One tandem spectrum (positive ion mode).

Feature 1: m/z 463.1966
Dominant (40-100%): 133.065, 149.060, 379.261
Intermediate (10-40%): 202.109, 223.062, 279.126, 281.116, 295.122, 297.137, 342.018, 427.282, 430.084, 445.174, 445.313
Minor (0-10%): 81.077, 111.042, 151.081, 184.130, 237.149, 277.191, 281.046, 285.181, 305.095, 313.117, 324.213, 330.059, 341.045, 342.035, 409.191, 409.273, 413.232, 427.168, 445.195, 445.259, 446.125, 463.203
Best ion formula, uncertain: C24H31O9+. RT 15.2 min.

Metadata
Mass spectrometer: TripleTOF 5600
Run details: treatment: 5.13 M NaCl; material: culture medium; method: TripleTOF 5600+ positive, Phenyl-Hexyl nanoLC; run type: medium control
Project: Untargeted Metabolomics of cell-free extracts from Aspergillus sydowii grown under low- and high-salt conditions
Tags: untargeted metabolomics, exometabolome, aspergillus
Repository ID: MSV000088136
